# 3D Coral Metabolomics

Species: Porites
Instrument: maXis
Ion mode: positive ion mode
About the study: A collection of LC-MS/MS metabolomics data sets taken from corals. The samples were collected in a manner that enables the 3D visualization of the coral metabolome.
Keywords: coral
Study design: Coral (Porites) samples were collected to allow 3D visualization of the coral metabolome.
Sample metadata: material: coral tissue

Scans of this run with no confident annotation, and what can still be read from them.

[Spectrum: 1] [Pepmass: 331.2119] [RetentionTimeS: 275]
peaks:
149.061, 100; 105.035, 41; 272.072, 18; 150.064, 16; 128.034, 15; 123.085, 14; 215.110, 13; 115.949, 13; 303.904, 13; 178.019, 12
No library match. No formula scored well. Fragments with one fitting formula: 128.034 C5H6NO3+.

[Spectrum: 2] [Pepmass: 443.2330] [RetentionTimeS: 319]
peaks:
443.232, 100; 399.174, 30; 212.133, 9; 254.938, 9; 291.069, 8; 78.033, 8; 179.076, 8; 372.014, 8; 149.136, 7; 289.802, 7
The ion is C28H31N2O3+.

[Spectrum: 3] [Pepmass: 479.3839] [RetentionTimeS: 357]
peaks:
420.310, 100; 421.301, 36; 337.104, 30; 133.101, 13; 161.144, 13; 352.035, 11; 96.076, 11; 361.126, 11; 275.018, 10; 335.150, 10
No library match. No formula scored well. Mass differences fit C3H9N to 420.310. Fragments with one fitting formula: 133.101 C10H13+.

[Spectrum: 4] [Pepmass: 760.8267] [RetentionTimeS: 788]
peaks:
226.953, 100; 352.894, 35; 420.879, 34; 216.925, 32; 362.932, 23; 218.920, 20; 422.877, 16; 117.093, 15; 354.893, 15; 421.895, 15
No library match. No formula scored well.

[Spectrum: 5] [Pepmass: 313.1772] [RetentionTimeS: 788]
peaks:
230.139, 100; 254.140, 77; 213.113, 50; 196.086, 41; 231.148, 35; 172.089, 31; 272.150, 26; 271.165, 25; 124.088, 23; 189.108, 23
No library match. Ranked ion formulas (unconfirmed): C15H25N2O5+, score 0.64. If right, neutral C15H24N2O5, [M+H]+. Assuming C15H25N2O5+: fragment formulas: 272.150 C13H22NO5+, 271.165 C13H23N2O4+, 254.140 C13H20NO4+, 231.148 C14H19N2O+, 230.139 C11H20NO4+, 213.113 C11H17O4+. Mass differences fit C2H2O to 271.165.
